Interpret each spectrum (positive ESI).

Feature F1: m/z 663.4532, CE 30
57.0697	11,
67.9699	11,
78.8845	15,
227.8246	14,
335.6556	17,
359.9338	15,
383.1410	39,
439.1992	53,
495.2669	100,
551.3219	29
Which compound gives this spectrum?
Tentative composition C42H64O4P+. The call may need more than this one scan. It comes off at 31.1 min.

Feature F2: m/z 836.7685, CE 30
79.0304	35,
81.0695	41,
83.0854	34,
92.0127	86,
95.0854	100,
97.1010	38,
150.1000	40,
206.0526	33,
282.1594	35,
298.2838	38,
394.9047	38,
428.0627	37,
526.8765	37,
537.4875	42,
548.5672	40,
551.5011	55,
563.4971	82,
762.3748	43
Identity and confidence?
Ion formula C52H102NO6+; adduct and structure open. It comes off at 31.7 min.

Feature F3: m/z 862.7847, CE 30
67.0541	56 = C5H7+,
69.0697	68 = C5H9+,
79.0539	29 = C6H7+,
81.0697	77 = C6H9+,
83.0854	53 = C6H11+,
88.1116	45,
92.0076	100,
95.0855	77 = C7H11+,
97.1008	42 = C7H13+,
109.1009	51 = C8H13+,
174.0186	35,
174.0753	38 = C7H12NO4+,
214.9355	40,
241.7633	40,
401.7983	51
What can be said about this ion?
Tentative composition C54H104NO6+. Estimated probability 0.67. It comes off at 31.7 min.

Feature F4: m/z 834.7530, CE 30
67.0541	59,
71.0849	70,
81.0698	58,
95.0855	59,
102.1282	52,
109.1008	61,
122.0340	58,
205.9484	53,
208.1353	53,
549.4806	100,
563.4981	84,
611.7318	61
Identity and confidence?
Tentative composition C52H100NO6+. It comes off at 31.7 min.

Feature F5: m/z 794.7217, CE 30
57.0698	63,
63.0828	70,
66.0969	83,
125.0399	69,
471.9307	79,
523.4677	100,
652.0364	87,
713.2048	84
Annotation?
Tentative composition C49H96NO6+. Some main peaks are unassigned, so the spectrum may be mixed. It comes off at 31.8 min.

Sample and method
Organism: Mus musculus
MS platform: Thermo Q Exactive Orbitrap
Run details: time: 96 h; material: differentiated adipocytes (cultured cells); dose: 100 uM; treatment: even-chain fatty acid mix (FA 16:0, FA 16:1(9Z)); genotype: wild type; strain: 3T3-L1
Project: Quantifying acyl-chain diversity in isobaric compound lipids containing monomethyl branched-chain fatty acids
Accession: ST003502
